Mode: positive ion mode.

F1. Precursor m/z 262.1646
53.233 | 53
71.428 | 59
85.028 | 999 "C4H5O2+ (C8H19NO3 lost)"
145.049 | 136 "C6H9O4+ (C6H15NO lost)"
183.521 | 79
242.601 | 65
262.165 | 576 "C12H24NO5+ (precursor)"
ID: Ion formula probably C12H24NO5+. (p = 0.81). Eluted at 1.2 min.

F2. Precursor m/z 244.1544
85.028 | 999 "C4H5O2+ (C8H17NO2 lost)"
127.972 | 53
164.844 | 55
173.085 | 58
185.081 | 212 "C9H13O4+ (C3H9N lost)"
244.155 | 296 "C12H22NO4+ (precursor)"
ID: Ion formula probably C12H22NO4+. (p = 0.90). Eluted at 3.4 min.

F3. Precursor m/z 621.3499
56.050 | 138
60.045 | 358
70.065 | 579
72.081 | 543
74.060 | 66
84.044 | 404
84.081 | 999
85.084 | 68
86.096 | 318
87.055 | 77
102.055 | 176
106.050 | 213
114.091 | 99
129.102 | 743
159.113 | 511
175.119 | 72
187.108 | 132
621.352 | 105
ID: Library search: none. No confident formula. By mass alone: 159.113 C7H15N2O2+, 129.102 C6H13N2O+, 114.091 C6H12NO+, 106.050 C3H8NO3+, 102.055 C4H8NO2+, 87.055 C3H7N2O+, 86.096 C5H12N+, 84.081 C5H10N+, 84.044 C4H6NO+, 74.060 C3H8NO+, 72.081 C4H10N+, 70.065 C4H8N+, 60.045 C2H6NO+, 56.050 C3H6N+. Eluted at 3.6 min.

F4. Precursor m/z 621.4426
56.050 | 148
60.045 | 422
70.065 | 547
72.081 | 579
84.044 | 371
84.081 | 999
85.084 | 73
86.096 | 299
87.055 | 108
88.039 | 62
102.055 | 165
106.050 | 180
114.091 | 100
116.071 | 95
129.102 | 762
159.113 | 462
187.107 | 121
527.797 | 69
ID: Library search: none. No confident formula. By mass alone: 159.113 C7H15N2O2+, 129.102 C6H13N2O+, 116.071 C5H10NO2+, 114.091 C6H12NO+, 106.050 C3H8NO3+, 102.055 C4H8NO2+, 88.039 C3H6NO2+, 87.055 C3H7N2O+, 86.096 C5H12N+, 84.081 C5H10N+, 84.044 C4H6NO+, 72.081 C4H10N+, 70.065 C4H8N+, 60.045 C2H6NO+, 56.050 C3H6N+. Eluted at 3.6 min.

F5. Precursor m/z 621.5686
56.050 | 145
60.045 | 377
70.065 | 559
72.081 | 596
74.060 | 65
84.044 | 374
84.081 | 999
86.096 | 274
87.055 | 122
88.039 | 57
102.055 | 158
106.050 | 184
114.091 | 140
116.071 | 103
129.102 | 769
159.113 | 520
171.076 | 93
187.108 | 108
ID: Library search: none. Tentative formulas, best first: C35H78N2O4P+ (100% of fragment height). By mass alone: 171.076 C7H11N2O3+, 159.113 C7H15N2O2+, 129.102 C6H13N2O+, 116.071 C5H10NO2+, 114.091 C6H12NO+, 106.050 C3H8NO3+, 102.055 C4H8NO2+, 88.039 C3H6NO2+, 87.055 C3H7N2O+, 86.096 C5H12N+, 84.081 C5H10N+, 84.044 C4H6NO+, 74.060 C3H8NO+, 72.081 C4H10N+, 70.065 C4H8N+, 60.045 C2H6NO+, 56.050 C3H6N+. Eluted at 3.6 min.

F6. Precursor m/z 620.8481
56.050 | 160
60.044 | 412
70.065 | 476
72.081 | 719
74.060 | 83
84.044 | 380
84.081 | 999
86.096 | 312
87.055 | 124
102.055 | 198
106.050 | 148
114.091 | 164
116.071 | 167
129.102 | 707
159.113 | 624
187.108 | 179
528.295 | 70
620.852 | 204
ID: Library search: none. No confident formula. By mass alone: 159.113 C7H15N2O2+, 129.102 C6H13N2O+, 116.071 C5H10NO2+, 114.091 C6H12NO+, 106.050 C3H8NO3+, 102.055 C4H8NO2+, 87.055 C3H7N2O+, 86.096 C5H12N+, 84.081 C5H10N+, 84.044 C4H6NO+, 74.060 C3H8NO+, 72.081 C4H10N+, 70.065 C4H8N+, 60.044 C2H6NO+, 56.050 C3H6N+. Eluted at 3.6 min.

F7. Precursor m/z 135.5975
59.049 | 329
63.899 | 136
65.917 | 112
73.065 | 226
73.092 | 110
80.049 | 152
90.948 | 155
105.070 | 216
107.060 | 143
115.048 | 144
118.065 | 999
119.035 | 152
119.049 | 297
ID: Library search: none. No confident formula. Eluted at 4.1 min.

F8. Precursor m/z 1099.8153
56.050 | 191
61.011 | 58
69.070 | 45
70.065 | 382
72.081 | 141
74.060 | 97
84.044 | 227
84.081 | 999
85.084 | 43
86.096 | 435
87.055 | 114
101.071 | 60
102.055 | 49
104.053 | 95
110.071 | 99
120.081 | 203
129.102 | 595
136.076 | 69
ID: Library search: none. No confident formula. By mass alone: 136.076 C8H10NO+, 129.102 C6H13N2O+, 120.081 C8H10N+, 110.071 C5H8N3+, 101.071 C4H9N2O+, 87.055 C3H7N2O+, 86.096 C5H12N+, 84.081 C5H10N+, 84.044 C4H6NO+, 74.060 C3H8NO+, 72.081 C4H10N+, 70.065 C4H8N+, 56.050 C3H6N+. Eluted at 4.6 min.

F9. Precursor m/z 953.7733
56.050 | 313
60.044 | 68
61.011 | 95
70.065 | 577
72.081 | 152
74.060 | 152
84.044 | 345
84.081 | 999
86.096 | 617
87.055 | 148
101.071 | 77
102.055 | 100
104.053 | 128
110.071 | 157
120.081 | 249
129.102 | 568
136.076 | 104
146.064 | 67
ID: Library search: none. No confident formula. By mass alone: 136.076 C8H10NO+, 129.102 C6H13N2O+, 120.081 C8H10N+, 110.071 C5H8N3+, 102.055 C4H8NO2+, 101.071 C4H9N2O+, 87.055 C3H7N2O+, 86.096 C5H12N+, 84.081 C5H10N+, 84.044 C4H6NO+, 74.060 C3H8NO+, 72.081 C4H10N+, 70.065 C4H8N+, 60.044 C2H6NO+, 56.050 C3H6N+. Eluted at 4.6 min.

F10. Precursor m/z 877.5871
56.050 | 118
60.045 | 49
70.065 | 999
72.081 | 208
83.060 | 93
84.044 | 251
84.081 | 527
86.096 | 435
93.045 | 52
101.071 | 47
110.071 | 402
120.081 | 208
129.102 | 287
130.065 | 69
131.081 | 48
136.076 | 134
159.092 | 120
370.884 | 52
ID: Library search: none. No confident formula. By mass alone: 159.092 C10H11N2+, 136.076 C8H10NO+, 130.065 C9H8N+, 129.102 C6H13N2O+, 120.081 C8H10N+, 110.071 C5H8N3+, 93.045 C5H5N2+, 86.096 C5H12N+, 84.081 C5H10N+, 84.044 C4H6NO+, 83.060 C4H7N2+, 72.081 C4H10N+, 70.065 C4H8N+, 56.050 C3H6N+. Eluted at 4.9 min.

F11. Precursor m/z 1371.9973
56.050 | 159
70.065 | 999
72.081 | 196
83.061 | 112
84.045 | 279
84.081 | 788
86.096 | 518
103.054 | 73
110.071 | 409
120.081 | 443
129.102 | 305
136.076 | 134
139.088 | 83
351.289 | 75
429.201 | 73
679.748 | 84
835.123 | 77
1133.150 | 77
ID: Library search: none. No confident formula. By mass alone: 129.102 C6H13N2O+, 120.081 C8H10N+, 110.071 C5H8N3+, 103.054 C8H7+, 86.096 C5H12N+, 84.081 C5H10N+, 84.045 C4H6NO+, 83.061 C4H7N2+, 72.081 C4H10N+, 70.065 C4H8N+, 56.050 C3H6N+. Eluted at 4.9 min.

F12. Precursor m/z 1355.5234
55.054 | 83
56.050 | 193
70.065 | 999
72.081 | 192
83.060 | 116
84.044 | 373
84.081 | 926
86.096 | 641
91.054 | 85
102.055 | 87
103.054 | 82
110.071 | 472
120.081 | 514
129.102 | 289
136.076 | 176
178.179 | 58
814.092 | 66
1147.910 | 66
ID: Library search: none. No confident formula. By mass alone: 136.076 C8H10NO+, 129.102 C6H13N2O+, 120.081 C8H10N+, 110.071 C5H8N3+, 103.054 C8H7+, 102.055 C4H8NO2+, 91.054 C7H7+, 86.096 C5H12N+, 84.081 C5H10N+, 84.044 C4H6NO+, 83.060 C4H7N2+, 72.081 C4H10N+, 70.065 C4H8N+, 56.050 C3H6N+, 55.054 C4H7+. Eluted at 4.9 min.

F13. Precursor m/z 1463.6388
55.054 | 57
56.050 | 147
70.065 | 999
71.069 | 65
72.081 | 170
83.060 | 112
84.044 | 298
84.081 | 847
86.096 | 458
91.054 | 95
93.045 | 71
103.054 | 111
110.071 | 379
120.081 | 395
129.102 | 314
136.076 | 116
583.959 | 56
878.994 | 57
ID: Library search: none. No confident formula. By mass alone: 136.076 C8H10NO+, 129.102 C6H13N2O+, 120.081 C8H10N+, 110.071 C5H8N3+, 103.054 C8H7+, 93.045 C5H5N2+, 91.054 C7H7+, 86.096 C5H12N+, 84.081 C5H10N+, 84.044 C4H6NO+, 83.060 C4H7N2+, 72.081 C4H10N+, 70.065 C4H8N+, 56.050 C3H6N+, 55.054 C4H7+. Eluted at 4.9 min.

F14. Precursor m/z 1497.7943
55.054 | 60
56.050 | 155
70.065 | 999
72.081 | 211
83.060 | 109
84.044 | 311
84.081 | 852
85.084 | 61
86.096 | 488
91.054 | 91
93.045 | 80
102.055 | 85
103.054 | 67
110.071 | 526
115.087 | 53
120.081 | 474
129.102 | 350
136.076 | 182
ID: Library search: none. No confident formula. By mass alone: 136.076 C8H10NO+, 129.102 C6H13N2O+, 120.081 C8H10N+, 115.087 C5H11N2O+, 110.071 C5H8N3+, 103.054 C8H7+, 102.055 C4H8NO2+, 93.045 C5H5N2+, 91.054 C7H7+, 86.096 C5H12N+, 84.081 C5H10N+, 84.044 C4H6NO+, 83.060 C4H7N2+, 72.081 C4H10N+, 70.065 C4H8N+, 56.050 C3H6N+, 55.054 C4H7+. Eluted at 4.9 min.

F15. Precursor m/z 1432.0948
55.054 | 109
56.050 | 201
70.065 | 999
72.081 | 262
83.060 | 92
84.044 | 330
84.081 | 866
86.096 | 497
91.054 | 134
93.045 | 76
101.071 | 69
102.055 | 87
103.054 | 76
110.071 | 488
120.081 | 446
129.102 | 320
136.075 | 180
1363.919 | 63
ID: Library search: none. No confident formula. By mass alone: 136.075 C8H10NO+, 129.102 C6H13N2O+, 120.081 C8H10N+, 110.071 C5H8N3+, 103.054 C8H7+, 102.055 C4H8NO2+, 101.071 C4H9N2O+, 93.045 C5H5N2+, 91.054 C7H7+, 86.096 C5H12N+, 84.081 C5H10N+, 84.044 C4H6NO+, 83.060 C4H7N2+, 72.081 C4H10N+, 70.065 C4H8N+, 56.050 C3H6N+, 55.054 C4H7+. Eluted at 5.0 min.

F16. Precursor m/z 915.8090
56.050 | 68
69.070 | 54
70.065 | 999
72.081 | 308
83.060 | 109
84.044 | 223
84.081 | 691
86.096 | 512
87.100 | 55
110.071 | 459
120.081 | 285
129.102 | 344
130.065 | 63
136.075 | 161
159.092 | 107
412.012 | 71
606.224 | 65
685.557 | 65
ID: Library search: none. No confident formula. By mass alone: 159.092 C10H11N2+, 136.075 C8H10NO+, 130.065 C9H8N+, 129.102 C6H13N2O+, 120.081 C8H10N+, 110.071 C5H8N3+, 86.096 C5H12N+, 84.081 C5H10N+, 84.044 C4H6NO+, 83.060 C4H7N2+, 72.081 C4H10N+, 70.065 C4H8N+, 69.070 C5H9+, 56.050 C3H6N+. Eluted at 5.0 min.

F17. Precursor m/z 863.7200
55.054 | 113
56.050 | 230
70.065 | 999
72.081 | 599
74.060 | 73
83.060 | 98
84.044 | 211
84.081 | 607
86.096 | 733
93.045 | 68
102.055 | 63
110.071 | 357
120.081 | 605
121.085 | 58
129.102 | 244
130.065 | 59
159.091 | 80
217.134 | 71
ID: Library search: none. No confident formula. By mass alone: 130.065 C9H8N+, 129.102 C6H13N2O+, 120.081 C8H10N+, 110.071 C5H8N3+, 102.055 C4H8NO2+, 93.045 C5H5N2+, 86.096 C5H12N+, 84.081 C5H10N+, 84.044 C4H6NO+, 83.060 C4H7N2+, 74.060 C3H8NO+, 72.081 C4H10N+, 70.065 C4H8N+, 56.050 C3H6N+, 55.054 C4H7+. Eluted at 5.1 min.

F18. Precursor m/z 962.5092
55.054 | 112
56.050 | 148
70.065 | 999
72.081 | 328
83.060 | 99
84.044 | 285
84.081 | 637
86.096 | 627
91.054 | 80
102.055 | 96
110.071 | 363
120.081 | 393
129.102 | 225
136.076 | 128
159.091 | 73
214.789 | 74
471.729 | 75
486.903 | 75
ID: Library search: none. No confident formula. By mass alone: 129.102 C6H13N2O+, 120.081 C8H10N+, 110.071 C5H8N3+, 102.055 C4H8NO2+, 91.054 C7H7+, 86.096 C5H12N+, 84.081 C5H10N+, 84.044 C4H6NO+, 83.060 C4H7N2+, 72.081 C4H10N+, 70.065 C4H8N+, 56.050 C3H6N+, 55.054 C4H7+. Eluted at 5.1 min.

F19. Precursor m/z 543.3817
50.025 | 53
90.037 | 78 "C3H8NS+"
98.060 | 263 "C5H8NO+"
108.048 | 664 "C3H10NOS+"
119.086 | 83 "C9H11+"
151.869 | 66
167.911 | 55
315.778 | 72
319.244 | 75 "C21H35S+"
337.252 | 107 "C16H37N2O3S+"
380.296 | 97 "C26H38NO+ (C3H17NO4S lost)"
398.304 | 627 "C26H40NO2+ (C3H15NO3S lost)"
416.315 | 204 "C26H42NO3+ (C3H13NO2S lost)"
434.326 | 169 "C26H44NO4+ (C3H11NOS lost)"
444.297 | 93
462.303 | 999 "C27H44NO3S+ (C2H11NO2 lost)"
480.316 | 185 "C27H46NO4S+ (C2H9NO lost)"
498.324 | 374 "C27H48NO5S+ (C2H7N lost)"
ID: Ion C29H55N2O5S+, likely [M+NH4]+ of C29H51NO5S; structure open. Likely class: Steroids and steroid derivatives. (p = 0.81). Eluted at 5.1 min.

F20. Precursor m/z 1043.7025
60.081 | 128 "C3H10N+"
71.073 | 63
86.096 | 497 "C5H12N+"
98.984 | 30
104.107 | 992 "C5H14NO+"
125.000 | 241 "C2H6O4P+"
184.073 | 865 "C5H15NO4P+"
504.345 | 94
522.355 | 999
ID: Composition C52H105N2O14P2+; not identified further. Likely class: Glycerophospholipids. (p = 0.99). Eluted at 7.8 min.

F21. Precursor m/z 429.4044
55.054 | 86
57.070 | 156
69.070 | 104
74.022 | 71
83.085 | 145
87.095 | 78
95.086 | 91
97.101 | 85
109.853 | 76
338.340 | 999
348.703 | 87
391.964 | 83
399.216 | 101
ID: Composition C25H53N2O3+; not identified further. Eluted at 8.9 min.

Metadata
Sample origin: Mus musculus
Mass spectrometer: Q Exactive
This injection: material: gallbladder; extract: 70% methanol; genotype: Baat knockout
Title: BAAT knockout mouse metabolome
Tags: Mouse, bile acid, BAAT
